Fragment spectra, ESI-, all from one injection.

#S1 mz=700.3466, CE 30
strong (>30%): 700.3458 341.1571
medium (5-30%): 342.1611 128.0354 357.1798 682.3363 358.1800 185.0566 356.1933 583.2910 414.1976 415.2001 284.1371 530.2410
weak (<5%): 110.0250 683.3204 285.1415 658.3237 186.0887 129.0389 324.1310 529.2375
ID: Losses from the precursor: NH3 to 683.3204, H2O to 682.3363. By mass alone: 128.0354 C5H6NO3-, 110.0250 C5H4NO2-. tR 2.8 min.

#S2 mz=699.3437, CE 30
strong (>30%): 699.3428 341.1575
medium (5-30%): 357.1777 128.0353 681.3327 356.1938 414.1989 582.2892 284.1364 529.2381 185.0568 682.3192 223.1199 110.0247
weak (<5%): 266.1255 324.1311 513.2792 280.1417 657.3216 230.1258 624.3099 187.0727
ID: Losses from the precursor: H2O to 681.3327. By mass alone: 128.0353 C5H6NO3-, 110.0247 C5H4NO2-. tR 2.8 min.

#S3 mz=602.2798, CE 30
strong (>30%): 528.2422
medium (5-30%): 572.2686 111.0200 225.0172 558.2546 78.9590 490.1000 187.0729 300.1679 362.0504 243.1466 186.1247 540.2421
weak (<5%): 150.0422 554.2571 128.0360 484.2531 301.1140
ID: Losses from the precursor: CH2O to 572.2686. By mass alone: 111.0200 C4H3N2O2-. tR 2.8 min.

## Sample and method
Source: Lacticaseibacillus casei
Mass spectrometer: Thermo Orbitrap Exploris 120
Sample metadata: method: negative ion mode, reversed phase; time: 2 hours; treatment: hydrogen peroxide oxidative stress; genotype: wild type; dose: 1.5 mM; material: bacterial cells; medium: MRS
Study: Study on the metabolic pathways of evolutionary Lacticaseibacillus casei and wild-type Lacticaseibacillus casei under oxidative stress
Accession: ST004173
